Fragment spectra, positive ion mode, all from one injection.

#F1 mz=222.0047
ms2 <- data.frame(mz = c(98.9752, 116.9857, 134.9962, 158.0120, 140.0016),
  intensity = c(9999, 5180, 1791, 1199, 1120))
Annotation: Likely calcium adduct ion: CaC5H10O7+. Confidence 0.91. Retention time: 9.3 min.

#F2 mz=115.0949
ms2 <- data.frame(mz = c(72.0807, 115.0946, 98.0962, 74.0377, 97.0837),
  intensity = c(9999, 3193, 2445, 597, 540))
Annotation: Tentatively Caprolactam, OC1=NCCCCC1 (C6H11NO, [M+H]+). The selected precursor is its M+1 isotope peak. Confidence 0.59. Retention time: 11.1 min.

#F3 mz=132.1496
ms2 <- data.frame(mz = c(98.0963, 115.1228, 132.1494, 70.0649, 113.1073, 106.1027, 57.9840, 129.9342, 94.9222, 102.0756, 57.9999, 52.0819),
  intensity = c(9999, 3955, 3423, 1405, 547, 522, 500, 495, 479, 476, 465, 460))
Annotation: Best ion formula, uncertain: C6H18N3+. This spectrum alone may not be enough to confirm it. Much of the strong signal is not assigned to this ion. Retention time: 9.4 min.

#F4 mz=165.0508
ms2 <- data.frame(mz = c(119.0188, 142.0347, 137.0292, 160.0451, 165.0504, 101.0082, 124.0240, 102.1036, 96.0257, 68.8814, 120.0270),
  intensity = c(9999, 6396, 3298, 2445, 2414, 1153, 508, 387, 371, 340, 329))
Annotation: Likely magnesium adduct ion: MgC6H9N2O2+. Confidence 0.76. Retention time: 9.3 min.

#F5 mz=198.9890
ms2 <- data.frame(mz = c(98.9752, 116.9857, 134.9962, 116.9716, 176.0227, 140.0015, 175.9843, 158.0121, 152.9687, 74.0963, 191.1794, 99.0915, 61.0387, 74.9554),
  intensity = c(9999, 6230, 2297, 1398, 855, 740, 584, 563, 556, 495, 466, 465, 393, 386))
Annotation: Likely calcium adduct ion: CaC4H8O5Na+. Confidence 0.61. Retention time: 11.2 min.

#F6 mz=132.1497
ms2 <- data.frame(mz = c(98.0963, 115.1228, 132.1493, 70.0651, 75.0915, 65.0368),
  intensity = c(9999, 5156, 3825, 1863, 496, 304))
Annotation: [M+H]+ of C6H17N3: Bis(3-aminopropyl)amine, NCCCNCCCN. Retention time: 10.3 min.

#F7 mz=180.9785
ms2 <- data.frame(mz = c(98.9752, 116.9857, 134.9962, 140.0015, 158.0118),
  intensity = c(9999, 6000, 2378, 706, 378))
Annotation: Reads as inorganic or metal-containing ion. Confidence 0.80. Retention time: 9.7 min.

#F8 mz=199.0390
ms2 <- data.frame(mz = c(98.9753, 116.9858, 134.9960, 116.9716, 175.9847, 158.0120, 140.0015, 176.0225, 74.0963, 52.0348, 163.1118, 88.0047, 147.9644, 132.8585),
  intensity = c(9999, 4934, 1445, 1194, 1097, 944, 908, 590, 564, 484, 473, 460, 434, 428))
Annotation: Reads as inorganic or metal-containing ion. Confidence 0.80. Retention time: 10.8 min.

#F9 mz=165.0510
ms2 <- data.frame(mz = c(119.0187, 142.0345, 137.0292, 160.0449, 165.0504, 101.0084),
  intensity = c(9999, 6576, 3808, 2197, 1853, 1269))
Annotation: Likely magnesium adduct ion: MgC6H9N2O2+. Confidence 0.76. Retention time: 10.4 min.

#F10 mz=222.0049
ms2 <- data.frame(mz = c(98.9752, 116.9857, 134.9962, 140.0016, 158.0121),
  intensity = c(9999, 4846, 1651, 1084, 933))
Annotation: Likely calcium adduct ion: CaC5H10O7+. Confidence 0.91. Retention time: 11.3 min.

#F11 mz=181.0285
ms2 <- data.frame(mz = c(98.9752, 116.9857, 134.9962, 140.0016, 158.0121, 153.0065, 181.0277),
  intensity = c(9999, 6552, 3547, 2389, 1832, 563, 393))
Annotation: Likely calcium adduct ion: CaC6H9N2O2+. Confidence 0.89. Retention time: 11.0 min.

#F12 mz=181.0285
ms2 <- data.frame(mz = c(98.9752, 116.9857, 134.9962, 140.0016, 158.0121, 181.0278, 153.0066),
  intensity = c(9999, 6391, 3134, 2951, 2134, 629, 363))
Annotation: Likely calcium adduct ion: CaC6H9N2O2+. Confidence 0.89. Retention time: 9.9 min.

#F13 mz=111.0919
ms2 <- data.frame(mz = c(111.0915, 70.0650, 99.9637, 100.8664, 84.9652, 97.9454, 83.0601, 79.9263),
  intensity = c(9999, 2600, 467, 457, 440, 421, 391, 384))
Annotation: Best ion formula, uncertain: C6H11N2+. Confidence 0.85. Retention time: 11.1 min.
Fragment ions: 70.0650: C4H8N+ (C2H3N lost); 83.0601: C4H7N2+ (C2H4 lost); 111.0915: precursor

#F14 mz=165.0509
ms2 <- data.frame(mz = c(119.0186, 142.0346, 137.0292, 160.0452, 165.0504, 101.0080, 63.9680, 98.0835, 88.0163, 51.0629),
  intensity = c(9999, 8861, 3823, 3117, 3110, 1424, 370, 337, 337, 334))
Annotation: Likely magnesium adduct ion: MgC6H9N2O2+. Confidence 0.76. Retention time: 9.8 min.

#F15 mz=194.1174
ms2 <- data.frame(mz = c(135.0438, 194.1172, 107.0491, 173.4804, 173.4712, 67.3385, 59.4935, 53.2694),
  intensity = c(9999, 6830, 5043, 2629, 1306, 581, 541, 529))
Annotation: Ion formula C11H16NO2+; adduct and structure open. Confidence 0.99. Retention time: 9.5 min.
Fragment ions: 107.0491: C7H7O+ (C4H9NO lost); 135.0438: C8H7O2+ (C3H9N lost); 194.1172: precursor

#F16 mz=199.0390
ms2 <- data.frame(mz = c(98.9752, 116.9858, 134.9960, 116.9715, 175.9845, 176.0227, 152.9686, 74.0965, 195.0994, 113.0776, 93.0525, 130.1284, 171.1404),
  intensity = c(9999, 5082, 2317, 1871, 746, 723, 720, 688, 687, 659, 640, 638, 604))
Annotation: Reads as inorganic or metal-containing ion. Confidence 0.80. Retention time: 9.9 min.

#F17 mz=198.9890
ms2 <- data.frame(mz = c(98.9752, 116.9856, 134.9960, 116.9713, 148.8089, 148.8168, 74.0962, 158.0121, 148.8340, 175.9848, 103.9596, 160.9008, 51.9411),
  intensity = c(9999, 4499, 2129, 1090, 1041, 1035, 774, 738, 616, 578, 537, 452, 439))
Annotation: Likely calcium adduct ion: CaC4H8O5Na+. Confidence 0.61. Retention time: 10.7 min.

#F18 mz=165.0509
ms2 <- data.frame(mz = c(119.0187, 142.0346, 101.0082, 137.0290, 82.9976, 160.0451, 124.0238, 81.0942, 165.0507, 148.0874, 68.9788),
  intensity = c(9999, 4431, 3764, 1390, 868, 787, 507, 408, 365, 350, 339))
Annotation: Likely magnesium adduct ion: MgC6H9N2O2+. Confidence 0.76. Retention time: 8.8 min.

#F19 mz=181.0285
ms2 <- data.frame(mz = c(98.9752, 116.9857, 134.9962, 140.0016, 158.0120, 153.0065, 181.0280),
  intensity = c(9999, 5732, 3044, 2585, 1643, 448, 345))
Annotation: Likely calcium adduct ion: CaC6H9N2O2+. Confidence 0.89. Retention time: 10.6 min.

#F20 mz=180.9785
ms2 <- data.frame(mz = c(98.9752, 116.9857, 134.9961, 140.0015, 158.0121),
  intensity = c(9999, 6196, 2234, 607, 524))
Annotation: Reads as inorganic or metal-containing ion. Confidence 0.80. Retention time: 10.3 min.

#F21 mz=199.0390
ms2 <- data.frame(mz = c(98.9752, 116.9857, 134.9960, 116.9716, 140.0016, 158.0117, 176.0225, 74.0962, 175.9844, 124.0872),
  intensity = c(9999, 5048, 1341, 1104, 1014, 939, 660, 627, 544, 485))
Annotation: Reads as inorganic or metal-containing ion. Confidence 0.80. Retention time: 11.2 min.

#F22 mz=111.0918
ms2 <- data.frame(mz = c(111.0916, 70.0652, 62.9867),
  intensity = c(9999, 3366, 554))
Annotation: Ion formula C6H11N2+; adduct and structure open. A better scan would help confirm this. Confidence 0.97. Retention time: 9.5 min.
Fragment ions: 70.0652: C4H8N+ (C2H3N lost); 111.0916: precursor

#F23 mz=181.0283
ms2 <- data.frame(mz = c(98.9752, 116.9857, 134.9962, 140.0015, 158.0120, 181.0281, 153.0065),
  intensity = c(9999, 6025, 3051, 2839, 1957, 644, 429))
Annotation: Likely calcium adduct ion: CaC6H9N2O2+. Confidence 0.89. Retention time: 9.1 min.

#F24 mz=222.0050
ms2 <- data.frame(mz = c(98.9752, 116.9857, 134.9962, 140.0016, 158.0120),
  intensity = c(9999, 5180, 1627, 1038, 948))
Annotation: Likely calcium adduct ion: CaC6H9NO4Na+. Confidence 0.94. Retention time: 9.8 min.

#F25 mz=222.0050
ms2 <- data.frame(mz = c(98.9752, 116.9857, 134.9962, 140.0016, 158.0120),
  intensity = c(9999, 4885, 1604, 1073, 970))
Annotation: Likely calcium adduct ion: CaC5H10O7+. Confidence 0.91. Retention time: 10.5 min.

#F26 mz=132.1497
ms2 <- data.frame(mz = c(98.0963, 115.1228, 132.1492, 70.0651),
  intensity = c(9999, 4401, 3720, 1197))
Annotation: [M+H]+ of C6H17N3: Bis(3-aminopropyl)amine, NCCCNCCCN. Much of the strong signal is not assigned to this ion. Retention time: 11.5 min.

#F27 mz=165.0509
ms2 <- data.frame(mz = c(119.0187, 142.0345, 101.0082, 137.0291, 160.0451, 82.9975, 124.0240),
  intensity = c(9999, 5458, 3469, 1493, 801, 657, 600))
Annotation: Likely magnesium adduct ion: MgC6H9N2O2+. Confidence 0.76. Retention time: 11.2 min.

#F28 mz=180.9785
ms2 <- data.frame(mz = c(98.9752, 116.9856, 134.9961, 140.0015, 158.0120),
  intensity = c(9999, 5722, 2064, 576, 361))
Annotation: Reads as inorganic or metal-containing ion. Confidence 0.80. Retention time: 11.3 min.

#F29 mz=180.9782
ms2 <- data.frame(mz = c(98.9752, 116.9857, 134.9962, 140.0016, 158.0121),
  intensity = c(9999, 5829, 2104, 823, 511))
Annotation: Reads as inorganic or metal-containing ion. Confidence 0.80. Retention time: 9.4 min.

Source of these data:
Acquired on: Thermo Fusion
This injection: method: positive ion mode; material: metabolite standards; run type: standard
Title: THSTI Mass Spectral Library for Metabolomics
Keywords: metabolomics, standards
Accession: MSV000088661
